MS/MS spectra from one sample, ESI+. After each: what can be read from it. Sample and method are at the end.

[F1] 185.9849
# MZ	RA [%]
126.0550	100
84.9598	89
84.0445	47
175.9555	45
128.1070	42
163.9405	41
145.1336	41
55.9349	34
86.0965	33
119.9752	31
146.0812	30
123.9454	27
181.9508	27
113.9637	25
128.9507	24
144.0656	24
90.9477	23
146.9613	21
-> Reads as inorganic or metal-containing ion. (p = 0.65). Retention 6.9 min.

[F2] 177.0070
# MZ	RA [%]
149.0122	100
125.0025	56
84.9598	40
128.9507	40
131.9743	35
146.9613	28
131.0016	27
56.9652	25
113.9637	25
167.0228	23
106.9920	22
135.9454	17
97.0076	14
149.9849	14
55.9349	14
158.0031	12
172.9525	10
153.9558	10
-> Probably not a sample metabolite as such: calcium adduct ion, CaC4H9O5+. (p = 0.91). Retention 6.8 min.

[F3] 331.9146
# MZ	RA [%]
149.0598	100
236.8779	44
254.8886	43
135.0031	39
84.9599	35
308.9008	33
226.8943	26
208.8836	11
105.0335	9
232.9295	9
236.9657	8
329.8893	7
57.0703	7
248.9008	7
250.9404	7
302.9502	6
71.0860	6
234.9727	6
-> Reads as inorganic or metal-containing ion. (p = 0.65). Retention 6.9 min.

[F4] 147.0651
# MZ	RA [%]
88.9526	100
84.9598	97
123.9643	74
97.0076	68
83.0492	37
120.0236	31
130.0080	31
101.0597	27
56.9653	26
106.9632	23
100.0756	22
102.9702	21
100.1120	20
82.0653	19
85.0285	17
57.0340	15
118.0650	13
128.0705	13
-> Likely formula C6H10O4 ([M+H]+, ion C6H11O4+). Some main peaks are unassigned, so the spectrum may be mixed. Retention 8.5 min.

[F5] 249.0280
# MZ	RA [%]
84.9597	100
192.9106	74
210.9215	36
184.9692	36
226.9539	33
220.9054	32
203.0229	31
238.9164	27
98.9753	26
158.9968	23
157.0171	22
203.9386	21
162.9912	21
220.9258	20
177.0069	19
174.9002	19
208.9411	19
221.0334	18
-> Reads as inorganic or metal-containing ion. (p = 0.80). Retention 8.1 min.

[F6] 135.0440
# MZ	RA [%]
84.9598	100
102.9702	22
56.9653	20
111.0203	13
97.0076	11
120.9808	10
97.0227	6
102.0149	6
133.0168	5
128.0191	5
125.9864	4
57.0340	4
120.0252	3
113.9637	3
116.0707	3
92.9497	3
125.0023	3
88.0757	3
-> Probably not a sample metabolite as such: calcium adduct ion, CaC2H11N2O2+. (p = 0.87). Retention 7.9 min.

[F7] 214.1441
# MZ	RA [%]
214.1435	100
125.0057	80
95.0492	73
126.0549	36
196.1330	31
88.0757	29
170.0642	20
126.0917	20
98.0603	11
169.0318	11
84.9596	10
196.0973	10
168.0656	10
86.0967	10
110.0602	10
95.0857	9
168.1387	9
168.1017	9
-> Tentative composition C11H20NO3+. (p = 0.68). Retention 6.2 min.
Peak formulas, by exact mass: 86.0967 C5H12N+; 88.0757 C4H10NO+; 95.0492 C6H7O+; 95.0857 C7H11+; 98.0603 C5H8NO+; 110.0602 C6H8NO+; 126.0549 C6H8NO2+ (C5H12O lost); 126.0917 C7H12NO+ (C4H8O2 lost); 168.1017 C9H14NO2+ (C2H6O lost); 168.1387 C10H18NO+ (CH2O2 lost); 196.1330 C11H18NO2+ (H2O lost); 214.1435 C11H20NO3+ precursor

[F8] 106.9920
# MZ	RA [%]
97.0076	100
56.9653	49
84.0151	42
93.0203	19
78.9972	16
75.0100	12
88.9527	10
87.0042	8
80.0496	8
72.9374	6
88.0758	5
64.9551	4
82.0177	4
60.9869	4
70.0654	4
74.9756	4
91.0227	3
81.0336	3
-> Probably not a sample metabolite as such: calcium adduct ion, CaC3H3N2+. (p = 0.55). Retention 7.4 min.

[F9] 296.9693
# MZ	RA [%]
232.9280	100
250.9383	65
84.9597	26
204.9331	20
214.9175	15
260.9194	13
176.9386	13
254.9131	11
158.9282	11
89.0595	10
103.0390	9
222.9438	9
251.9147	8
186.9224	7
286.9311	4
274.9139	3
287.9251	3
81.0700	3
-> Reads as inorganic or metal-containing ion. (p = 0.80). Retention 8.5 min.

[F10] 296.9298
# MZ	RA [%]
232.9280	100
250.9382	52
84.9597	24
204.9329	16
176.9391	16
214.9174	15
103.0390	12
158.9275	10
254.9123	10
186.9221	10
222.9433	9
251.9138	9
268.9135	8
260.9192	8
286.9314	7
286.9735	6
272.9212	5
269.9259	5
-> Reads as inorganic or metal-containing ion. (p = 0.80). Retention 8.4 min.

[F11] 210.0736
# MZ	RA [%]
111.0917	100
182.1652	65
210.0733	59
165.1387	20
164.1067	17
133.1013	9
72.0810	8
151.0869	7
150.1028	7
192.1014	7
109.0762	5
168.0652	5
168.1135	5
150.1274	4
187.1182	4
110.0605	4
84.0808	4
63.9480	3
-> The ion is C8H13NNaO4+. Another ion of the same compound would help confirm this. Some main peaks are unassigned, so the spectrum may be mixed. Retention 5.9 min.

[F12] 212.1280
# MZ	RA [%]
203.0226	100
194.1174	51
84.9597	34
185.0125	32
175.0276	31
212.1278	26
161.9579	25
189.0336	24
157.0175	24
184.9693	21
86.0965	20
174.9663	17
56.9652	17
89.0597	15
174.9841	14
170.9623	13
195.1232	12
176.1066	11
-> Likely formula C11H17NO3 ([M+H]+, ion C11H18NO3+). Some main peaks are unassigned, so the spectrum may be mixed. Retention 8.6 min.

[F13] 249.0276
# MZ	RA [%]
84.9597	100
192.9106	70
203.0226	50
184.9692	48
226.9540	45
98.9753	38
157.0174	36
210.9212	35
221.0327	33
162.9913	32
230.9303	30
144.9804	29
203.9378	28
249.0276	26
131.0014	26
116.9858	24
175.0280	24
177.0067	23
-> Reads as inorganic or metal-containing ion. (p = 0.80). Retention 9.2 min.

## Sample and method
Acquired on: Q Exactive
Study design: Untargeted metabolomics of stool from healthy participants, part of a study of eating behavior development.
Method: C18 RP-UHPLC, Q Exactive, positive mode
Run type: blank
Title: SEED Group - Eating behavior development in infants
Tags: Metabolomics
